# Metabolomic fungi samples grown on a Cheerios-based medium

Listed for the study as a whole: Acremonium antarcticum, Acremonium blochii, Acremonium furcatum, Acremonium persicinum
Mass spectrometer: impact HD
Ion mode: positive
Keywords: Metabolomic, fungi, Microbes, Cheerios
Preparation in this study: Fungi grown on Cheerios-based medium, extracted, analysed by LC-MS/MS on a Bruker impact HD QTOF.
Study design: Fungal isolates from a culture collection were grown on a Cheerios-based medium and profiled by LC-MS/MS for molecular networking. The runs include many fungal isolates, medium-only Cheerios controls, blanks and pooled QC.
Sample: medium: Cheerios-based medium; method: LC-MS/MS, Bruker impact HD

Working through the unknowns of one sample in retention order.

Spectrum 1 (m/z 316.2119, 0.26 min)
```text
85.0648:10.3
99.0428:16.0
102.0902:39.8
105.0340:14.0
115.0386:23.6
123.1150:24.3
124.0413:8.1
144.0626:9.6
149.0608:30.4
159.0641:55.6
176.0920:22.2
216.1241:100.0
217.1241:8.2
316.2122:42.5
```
C16H30NO5+; most likely C16H29NO5 as [M+H]+. No structure assigned. This scan alone may not settle the call. (p = 0.76).
Possible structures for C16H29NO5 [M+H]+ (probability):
C=C(CC(=O)OC)OOCCN1C(C)(C)CC(O)CC1(C)C (0.15)
COC(=O)CCC(=O)OCCN1C(C)(C)CC(O)CC1(C)C (0.14)
something else (0.71)
Peak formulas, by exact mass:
85.0648 C5H9O+
99.0428 C5H7O2+
102.0902 C5H12NO+
105.0340 C7H5O+
115.0386 C5H7O3+
159.0641 C7H11O4+
176.0920 C7H14NO4+
316.2122 C16H30NO5+ (precursor)

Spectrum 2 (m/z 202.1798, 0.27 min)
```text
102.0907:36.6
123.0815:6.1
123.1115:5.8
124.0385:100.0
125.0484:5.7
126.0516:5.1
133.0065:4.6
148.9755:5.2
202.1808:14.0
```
Best ion formula, uncertain: C11H24NO2+. This scan alone may not settle the call. Much of the strong signal is not assigned to this ion.

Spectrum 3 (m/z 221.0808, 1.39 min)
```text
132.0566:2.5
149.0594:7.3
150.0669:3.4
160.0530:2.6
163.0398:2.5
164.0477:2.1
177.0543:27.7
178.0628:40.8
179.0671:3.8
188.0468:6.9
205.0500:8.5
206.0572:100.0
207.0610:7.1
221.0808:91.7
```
[M+H]+ of C12H12O4; probably Eugenitin, COc1cc2oc(C)cc(=O)c2c(O)c1C or a near isomer. Class: Benzopyrans. (p = 0.78).
Possible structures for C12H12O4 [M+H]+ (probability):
Eugenitin, COc1cc2oc(C)cc(=O)c2c(O)c1C (0.31)
2,6-dimethyl-5-methoxyl-7-hydroxylchromone, COc1c(C)c(O)cc2oc(C)cc(=O)c12 (0.06)
Isoeugenitin, COc1cc(O)c2c(=O)cc(C)oc2c1C (0.04)
something else (0.59)
Peak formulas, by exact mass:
149.0594 C9H9O2+ (C3H4O2 lost)
177.0543 C10H9O3+ (C2H4O lost)
178.0628 C10H10O3+•
205.0500 C11H9O4+ (CH4 lost)
206.0572 C11H10O4+•
221.0808 C12H13O4+ (precursor)

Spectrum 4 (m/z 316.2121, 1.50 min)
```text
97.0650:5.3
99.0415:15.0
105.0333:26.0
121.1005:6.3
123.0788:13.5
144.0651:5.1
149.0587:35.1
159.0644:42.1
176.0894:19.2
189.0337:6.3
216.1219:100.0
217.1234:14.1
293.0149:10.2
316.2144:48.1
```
Tentatively COC(=O)CCC(=O)OCCN1C(C)(C)CC(O)CC1(C)C or a related isomer (C16H29NO5, [M+H]+). (p = 0.52).
Possible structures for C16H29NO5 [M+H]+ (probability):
COC(=O)CCC(=O)OCCN1C(C)(C)CC(O)CC1(C)C (0.41)
C=C(CC(=O)OC)OOCCN1C(C)(C)CC(O)CC1(C)C (0.07)
COC(=O)CCC(=O)OCCN1C(C)(C)CCC(O)C1(C)C (0.05)
something else (0.47)
Peak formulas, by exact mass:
97.0650 C6H9O+
105.0333 C7H5O+
121.1005 C9H13+
144.0651 C6H10NO3+
149.0587 C9H9O2+
159.0644 C7H11O4+
216.1219 C10H18NO4+
316.2144 C16H30NO5+ (precursor)

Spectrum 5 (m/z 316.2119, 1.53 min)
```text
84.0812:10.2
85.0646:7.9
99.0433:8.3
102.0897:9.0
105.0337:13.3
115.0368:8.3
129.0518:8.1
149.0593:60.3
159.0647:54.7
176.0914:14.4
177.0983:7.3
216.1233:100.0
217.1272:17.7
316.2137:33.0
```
Tentatively COC(=O)CCC(=O)OCCN1C(C)(C)CC(O)CC1(C)C or a related isomer (C16H29NO5, [M+H]+). (p = 0.52).
Possible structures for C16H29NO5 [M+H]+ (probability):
COC(=O)CCC(=O)OCCN1C(C)(C)CC(O)CC1(C)C (0.41)
C=C(CC(=O)OC)OOCCN1C(C)(C)CC(O)CC1(C)C (0.07)
COC(=O)CCC(=O)OCCN1C(C)(C)CCC(O)C1(C)C (0.05)
something else (0.47)
Peak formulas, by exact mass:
84.0812 C5H10N+
85.0646 C5H9O+
99.0433 C5H7O2+
105.0337 C7H5O+
149.0593 C9H9O2+
159.0647 C7H11O4+
176.0914 C7H14NO4+
216.1233 C10H18NO4+
316.2137 C16H30NO5+ (precursor)

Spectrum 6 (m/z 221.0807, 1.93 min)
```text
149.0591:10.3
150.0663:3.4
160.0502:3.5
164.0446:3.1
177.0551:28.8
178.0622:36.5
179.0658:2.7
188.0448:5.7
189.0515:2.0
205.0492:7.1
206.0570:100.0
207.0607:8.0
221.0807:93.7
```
[M+H]+ of C12H12O4; probably Eugenitin, COc1cc2oc(C)cc(=O)c2c(O)c1C or a near isomer. Class: Benzopyrans. (p = 0.78).
Possible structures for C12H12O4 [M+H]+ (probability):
Eugenitin, COc1cc2oc(C)cc(=O)c2c(O)c1C (0.31)
2,6-dimethyl-5-methoxyl-7-hydroxylchromone, COc1c(C)c(O)cc2oc(C)cc(=O)c12 (0.06)
Isoeugenitin, COc1cc(O)c2c(=O)cc(C)oc2c1C (0.04)
something else (0.59)
Peak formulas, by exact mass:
149.0591 C9H9O2+ (C3H4O2 lost)
177.0551 C10H9O3+ (C2H4O lost)
178.0622 C10H10O3+•
205.0492 C11H9O4+ (CH4 lost)
206.0570 C11H10O4+•
221.0807 C12H13O4+ (precursor)

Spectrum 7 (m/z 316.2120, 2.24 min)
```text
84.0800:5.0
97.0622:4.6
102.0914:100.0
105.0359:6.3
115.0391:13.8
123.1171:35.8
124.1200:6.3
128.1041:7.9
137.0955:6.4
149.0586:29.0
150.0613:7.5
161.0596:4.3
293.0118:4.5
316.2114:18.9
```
C16H30NO5+; most likely C16H29NO5 as [M+H]+. No structure assigned. Class: Fatty Acyls. (p = 0.88).
Possible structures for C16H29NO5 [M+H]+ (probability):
COC(=O)CCC(=O)OCCN1C(C)(C)CC(O)CC1(C)C (0.21)
COC(=O)CCC(=O)OC1CC(C)(C)N(CCO)C(C)(C)C1 (in silico) (0.06)
something else (0.73)
Peak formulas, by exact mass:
84.0800 C5H10N+
102.0914 C5H12NO+
115.0391 C5H7O3+
123.1171 C9H15+
137.0955 C9H13O+
149.0586 C9H9O2+
161.0596 C10H9O2+
316.2114 C16H30NO5+ (precursor)

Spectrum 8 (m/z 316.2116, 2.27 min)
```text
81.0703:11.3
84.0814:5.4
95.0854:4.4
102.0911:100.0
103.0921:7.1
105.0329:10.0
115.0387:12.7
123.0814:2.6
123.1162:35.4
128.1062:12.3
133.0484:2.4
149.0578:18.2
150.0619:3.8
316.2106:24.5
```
C16H30NO5+; most likely C16H29NO5 as [M+H]+. No structure assigned. Class: Fatty Acyls. (p = 0.89).
Possible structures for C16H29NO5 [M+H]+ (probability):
COC(=O)CCC(=O)OCCN1C(C)(C)CC(O)CC1(C)C (0.11)
CC1(C)CC(OC(=O)CCCC(=O)O)CC(C)(C)N1CCO (in silico) (0.03)
COC(=O)CCC(=O)OC1CC(C)(C)N(CCO)C(C)(C)C1 (in silico) (0.03)
something else (0.83)
Peak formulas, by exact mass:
81.0703 C6H9+
84.0814 C5H10N+
95.0854 C7H11+
102.0911 C5H12NO+
105.0329 C7H5O+
115.0387 C5H7O3+
123.1162 C9H15+
128.1062 C7H14NO+
316.2106 C16H30NO5+ (precursor)

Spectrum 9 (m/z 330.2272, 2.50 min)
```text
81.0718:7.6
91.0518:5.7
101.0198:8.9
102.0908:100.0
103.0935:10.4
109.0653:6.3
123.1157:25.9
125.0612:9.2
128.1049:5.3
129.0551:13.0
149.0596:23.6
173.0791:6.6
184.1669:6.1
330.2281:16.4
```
Best ion formula, uncertain: C17H32NO5+. This scan alone may not settle the call. (p = 0.79).
Peak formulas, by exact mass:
102.0908 C5H12NO+
109.0653 C7H9O+
123.1157 C9H15+
129.0551 C6H9O3+
149.0596 C9H9O2+
330.2281 C17H32NO5+ (precursor)

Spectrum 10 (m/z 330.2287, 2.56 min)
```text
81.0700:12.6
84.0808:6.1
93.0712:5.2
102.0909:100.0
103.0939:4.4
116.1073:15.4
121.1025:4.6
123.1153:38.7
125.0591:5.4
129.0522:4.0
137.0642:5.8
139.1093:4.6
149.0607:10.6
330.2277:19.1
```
Best ion formula, uncertain: C17H32NO5+. This scan alone may not settle the call. (p = 0.76).
Peak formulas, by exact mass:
81.0700 C6H9+
84.0808 C5H10N+
102.0909 C5H12NO+
116.1073 C6H14NO+
125.0591 C7H9O2+
330.2277 C17H32NO5+ (precursor)

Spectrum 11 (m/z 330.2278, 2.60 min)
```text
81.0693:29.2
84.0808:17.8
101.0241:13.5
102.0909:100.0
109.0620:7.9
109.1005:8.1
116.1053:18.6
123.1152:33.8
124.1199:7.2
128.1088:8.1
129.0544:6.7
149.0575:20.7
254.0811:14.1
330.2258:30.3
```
Best ion formula, uncertain: C17H32NO5+. This scan alone may not settle the call. (p = 0.79).
Peak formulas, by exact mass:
81.0693 C6H9+
84.0808 C5H10N+
101.0241 C4H5O3+
102.0909 C5H12NO+
109.1005 C8H13+
129.0544 C6H9O3+
330.2258 C17H32NO5+ (precursor)

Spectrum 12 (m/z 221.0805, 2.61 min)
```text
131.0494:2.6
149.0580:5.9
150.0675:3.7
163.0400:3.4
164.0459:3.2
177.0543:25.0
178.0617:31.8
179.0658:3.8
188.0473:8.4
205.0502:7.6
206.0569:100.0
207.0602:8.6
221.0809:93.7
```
[M+H]+ of C12H12O4; probably Eugenitin, COc1cc2oc(C)cc(=O)c2c(O)c1C or a near isomer. Class: Benzopyrans. (p = 0.78).
Possible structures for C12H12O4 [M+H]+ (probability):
Eugenitin, COc1cc2oc(C)cc(=O)c2c(O)c1C (0.31)
2,6-dimethyl-5-methoxyl-7-hydroxylchromone, COc1c(C)c(O)cc2oc(C)cc(=O)c12 (0.06)
Isoeugenitin, COc1cc(O)c2c(=O)cc(C)oc2c1C (0.04)
something else (0.59)
Peak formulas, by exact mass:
177.0543 C10H9O3+ (C2H4O lost)
178.0617 C10H10O3+•
206.0569 C11H10O4+•
221.0809 C12H13O4+ (precursor)

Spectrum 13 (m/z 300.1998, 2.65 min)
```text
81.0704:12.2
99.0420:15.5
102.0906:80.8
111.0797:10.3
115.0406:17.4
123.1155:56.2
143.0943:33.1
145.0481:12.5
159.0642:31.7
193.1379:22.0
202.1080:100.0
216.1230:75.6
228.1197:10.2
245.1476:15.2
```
Likely magnesium adduct ion: MgC12H31NO4Na+. (p = 0.56)

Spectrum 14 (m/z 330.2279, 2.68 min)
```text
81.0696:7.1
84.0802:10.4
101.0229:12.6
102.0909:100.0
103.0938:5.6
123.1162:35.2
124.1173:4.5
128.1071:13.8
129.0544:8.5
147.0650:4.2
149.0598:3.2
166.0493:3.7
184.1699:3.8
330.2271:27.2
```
C17H32NO5+; most likely C17H31NO5 as [M+H]+. No structure assigned. Class: Fatty Acyls. (p = 0.89).
Possible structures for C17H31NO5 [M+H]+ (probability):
CCOC(=O)CCC(=O)OC1CC(C)(C)N(CCO)C(C)(C)C1 (in silico) (0.20)
CCOC(=O)CCC(=O)OC(C)N1C(C)(C)CC(O)CC1(C)C (0.03)
something else (0.77)
Peak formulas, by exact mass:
81.0696 C6H9+
84.0802 C5H10N+
101.0229 C4H5O3+
102.0909 C5H12NO+
123.1162 C9H15+
128.1071 C7H14NO+
129.0544 C6H9O3+
147.0650 C6H11O4+
330.2271 C17H32NO5+ (precursor)

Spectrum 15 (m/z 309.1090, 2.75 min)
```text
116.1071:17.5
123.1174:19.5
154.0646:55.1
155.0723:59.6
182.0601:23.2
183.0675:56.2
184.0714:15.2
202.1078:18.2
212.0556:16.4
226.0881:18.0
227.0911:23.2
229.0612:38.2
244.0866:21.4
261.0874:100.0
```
Not annotated.

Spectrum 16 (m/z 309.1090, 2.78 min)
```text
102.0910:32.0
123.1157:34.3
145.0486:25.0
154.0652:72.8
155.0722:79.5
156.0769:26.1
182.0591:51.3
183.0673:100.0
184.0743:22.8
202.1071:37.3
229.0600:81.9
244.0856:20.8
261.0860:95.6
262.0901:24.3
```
Low-mass fragments fit 102.0910 C5H12NO+. Tentative formulas, best first: C14H17N2O6+, score 0.17.

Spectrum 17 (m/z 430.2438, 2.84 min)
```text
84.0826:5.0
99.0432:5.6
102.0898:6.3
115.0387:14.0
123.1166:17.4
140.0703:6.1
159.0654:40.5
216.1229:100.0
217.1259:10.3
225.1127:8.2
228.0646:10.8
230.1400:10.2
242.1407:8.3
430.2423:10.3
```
[M+H]+ of C21H35NO8, probably COC(=O)CCC(=O)OCCN1C(C)(C)CC(OC(=O)CCC(=O)OC)CC1(C)C. Class: Carboxylic acids and derivatives. (p = 0.76).
Possible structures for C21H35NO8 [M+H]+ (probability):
COC(=O)CCC(=O)OCCN1C(C)(C)CC(OC(=O)CCC(=O)OC)CC1(C)C (0.76)
something else (0.24)
Peak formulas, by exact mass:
99.0432 C5H7O2+
115.0387 C5H7O3+
123.1166 C9H15+
140.0703 C7H10NO2+
159.0654 C7H11O4+
216.1229 C10H18NO4+
228.0646 C13H10NO3+
430.2423 C21H36NO8+ (precursor)

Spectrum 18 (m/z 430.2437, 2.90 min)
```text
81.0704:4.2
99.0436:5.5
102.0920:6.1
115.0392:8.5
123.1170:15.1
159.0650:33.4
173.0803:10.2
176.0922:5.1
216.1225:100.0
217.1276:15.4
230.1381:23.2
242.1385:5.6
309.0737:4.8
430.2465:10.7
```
[M+H]+ of C21H35NO8, probably COC(=O)CCC(=O)OCCN1C(C)(C)CC(OC(=O)CCC(=O)OC)CC1(C)C. (p = 0.75).
Possible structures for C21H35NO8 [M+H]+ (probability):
COC(=O)CCC(=O)OCCN1C(C)(C)CC(OC(=O)CCC(=O)OC)CC1(C)C (0.75)
something else (0.25)
Peak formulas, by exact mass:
81.0704 C6H9+
99.0436 C5H7O2+
102.0920 C5H12NO+
115.0392 C5H7O3+
123.1170 C9H15+
159.0650 C7H11O4+
173.0803 C8H13O4+
176.0922 C7H14NO4+
216.1225 C10H18NO4+
230.1381 C11H20NO4+
242.1385 C12H20NO4+
430.2465 C21H36NO8+ (precursor)

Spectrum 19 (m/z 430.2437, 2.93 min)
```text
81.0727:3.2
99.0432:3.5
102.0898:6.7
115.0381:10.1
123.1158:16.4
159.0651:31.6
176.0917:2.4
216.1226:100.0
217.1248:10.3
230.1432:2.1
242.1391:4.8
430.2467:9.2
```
[M+H]+ of C21H35NO8, probably COC(=O)CCC(=O)OCCN1C(C)(C)CC(OC(=O)CCC(=O)OC)CC1(C)C. Class: Carboxylic acids and derivatives. (p = 0.78).
Possible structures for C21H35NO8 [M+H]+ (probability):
COC(=O)CCC(=O)OCCN1C(C)(C)CC(OC(=O)CCC(=O)OC)CC1(C)C (0.78)
something else (0.22)
Peak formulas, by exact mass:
115.0381 C5H7O3+
123.1158 C9H15+
159.0651 C7H11O4+
216.1226 C10H18NO4+
430.2467 C21H36NO8+ (precursor)

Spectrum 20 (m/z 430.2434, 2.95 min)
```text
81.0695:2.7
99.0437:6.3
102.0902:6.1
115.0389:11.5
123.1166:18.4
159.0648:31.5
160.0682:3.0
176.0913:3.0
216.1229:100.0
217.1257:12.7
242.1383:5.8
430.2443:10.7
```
[M+H]+ of C21H35NO8, probably COC(=O)CCC(=O)OCCN1C(C)(C)CC(OC(=O)CCC(=O)OC)CC1(C)C. Class: Carboxylic acids and derivatives. (p = 0.78).
Possible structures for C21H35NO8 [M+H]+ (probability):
COC(=O)CCC(=O)OCCN1C(C)(C)CC(OC(=O)CCC(=O)OC)CC1(C)C (0.78)
something else (0.22)
Peak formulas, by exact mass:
99.0437 C5H7O2+
102.0902 C5H12NO+
115.0389 C5H7O3+
123.1166 C9H15+
159.0648 C7H11O4+
216.1229 C10H18NO4+
242.1383 C12H20NO4+
430.2443 C21H36NO8+ (precursor)

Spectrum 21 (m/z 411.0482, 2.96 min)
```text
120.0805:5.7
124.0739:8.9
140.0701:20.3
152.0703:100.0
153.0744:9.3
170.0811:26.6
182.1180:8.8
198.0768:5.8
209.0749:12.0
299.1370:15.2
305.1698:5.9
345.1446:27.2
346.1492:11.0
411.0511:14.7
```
Low-mass fragments fit 170.0811 C8H12NO3+, 152.0703 C8H10NO2+, 140.0701 C7H10NO2+, 120.0805 C8H10N+.

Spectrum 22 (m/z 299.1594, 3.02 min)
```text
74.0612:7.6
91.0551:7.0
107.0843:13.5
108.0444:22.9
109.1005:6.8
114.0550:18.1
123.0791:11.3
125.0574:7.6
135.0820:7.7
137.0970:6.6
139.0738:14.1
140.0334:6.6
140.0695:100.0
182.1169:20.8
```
Low-mass fragments fit 140.0334 C6H6NO3+, 114.0550 C5H8NO2+, 109.1005 C8H13+, 108.0444 C6H6NO+.

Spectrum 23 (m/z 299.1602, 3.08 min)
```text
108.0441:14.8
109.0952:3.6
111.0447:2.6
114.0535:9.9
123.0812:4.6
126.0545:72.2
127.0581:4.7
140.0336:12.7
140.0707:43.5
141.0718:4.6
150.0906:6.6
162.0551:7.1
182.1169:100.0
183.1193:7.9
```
Tentative formulas, best first: C14H23N2O5+, score 0.61. The first would be C14H22N2O5 as [M+H]+. Under C14H23N2O5+: fragments: 182.1169 C10H16NO2+, 162.0551 C9H8NO2+, 150.0906 C9H12NO+, 140.0707 C7H10NO2+, 140.0336 C6H6NO3+, 126.0545 C6H8NO2+, 108.0441 C6H6NO+.

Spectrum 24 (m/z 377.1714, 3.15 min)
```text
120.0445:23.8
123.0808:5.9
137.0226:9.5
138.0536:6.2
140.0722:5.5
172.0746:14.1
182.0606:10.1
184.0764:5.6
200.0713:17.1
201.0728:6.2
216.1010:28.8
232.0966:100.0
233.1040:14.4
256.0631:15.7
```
Best ion formula, uncertain: C19H25N2O6+. (p = 0.71).
Peak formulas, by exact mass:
120.0445 C7H6NO+
137.0226 C7H5O3+
138.0536 C7H8NO2+
172.0746 C11H10NO+
216.1010 C13H14NO2+
232.0966 C13H14NO3+
233.1040 C13H15NO3+•

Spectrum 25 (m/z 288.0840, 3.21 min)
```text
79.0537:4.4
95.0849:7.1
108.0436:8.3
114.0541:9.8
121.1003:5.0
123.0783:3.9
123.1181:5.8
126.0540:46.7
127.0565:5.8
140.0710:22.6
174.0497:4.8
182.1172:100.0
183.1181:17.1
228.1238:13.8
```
Best ion formula, uncertain: C13H15NNaO5+. Another ion of the same compound would help confirm this. Much of the strong signal is not assigned to this ion.

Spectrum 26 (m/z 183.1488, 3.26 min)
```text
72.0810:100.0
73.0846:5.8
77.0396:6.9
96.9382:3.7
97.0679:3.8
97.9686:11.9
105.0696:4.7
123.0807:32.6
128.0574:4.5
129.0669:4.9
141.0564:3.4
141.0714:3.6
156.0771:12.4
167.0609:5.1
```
Composition C10H19N2O+; not identified further. This scan alone may not settle the call. (p = 0.95).
Peak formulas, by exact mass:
72.0810 C4H10N+
105.0696 C8H9+ (C2H10N2O lost)

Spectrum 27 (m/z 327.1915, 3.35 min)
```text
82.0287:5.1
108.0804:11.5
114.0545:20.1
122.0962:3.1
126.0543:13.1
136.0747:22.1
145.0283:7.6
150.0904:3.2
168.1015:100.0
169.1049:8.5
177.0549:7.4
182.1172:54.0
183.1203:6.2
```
Best ion formula, uncertain: C16H27N2O5+. (p = 0.72).
Peak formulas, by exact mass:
82.0287 C4H4NO+
108.0804 C7H10N+
114.0545 C5H8NO2+
126.0543 C6H8NO2+
136.0747 C8H10NO+
145.0283 C9H5O2+
168.1015 C9H14NO2+
177.0549 C10H9O3+
182.1172 C10H16NO2+

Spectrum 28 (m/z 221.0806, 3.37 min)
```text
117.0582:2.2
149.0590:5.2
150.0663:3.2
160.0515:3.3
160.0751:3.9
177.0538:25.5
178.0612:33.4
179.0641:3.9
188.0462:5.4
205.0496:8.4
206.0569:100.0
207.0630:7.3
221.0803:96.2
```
[M+H]+ of C12H12O4; probably Eugenitin, COc1cc2oc(C)cc(=O)c2c(O)c1C or a near isomer. Class: Benzopyrans. (p = 0.78).
Possible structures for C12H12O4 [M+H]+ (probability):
Eugenitin, COc1cc2oc(C)cc(=O)c2c(O)c1C (0.31)
2,6-dimethyl-5-methoxyl-7-hydroxylchromone, COc1c(C)c(O)cc2oc(C)cc(=O)c12 (0.06)
Isoeugenitin, COc1cc(O)c2c(=O)cc(C)oc2c1C (0.04)
something else (0.59)
Peak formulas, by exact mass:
149.0590 C9H9O2+ (C3H4O2 lost)
177.0538 C10H9O3+ (C2H4O lost)
178.0612 C10H10O3+•
205.0496 C11H9O4+ (CH4 lost)
206.0569 C11H10O4+•
221.0803 C12H13O4+ (precursor)

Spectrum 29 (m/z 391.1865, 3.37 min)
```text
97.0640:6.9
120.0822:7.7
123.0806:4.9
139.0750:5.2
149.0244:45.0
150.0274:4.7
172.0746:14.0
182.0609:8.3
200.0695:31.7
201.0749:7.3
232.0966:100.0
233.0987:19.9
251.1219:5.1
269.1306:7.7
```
Best ion formula, uncertain: C20H27N2O6+. (p = 0.57).
Peak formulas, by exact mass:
97.0640 C6H9O+
139.0750 C8H11O2+
172.0746 C11H10NO+
200.0695 C12H10NO2+
232.0966 C13H14NO3+
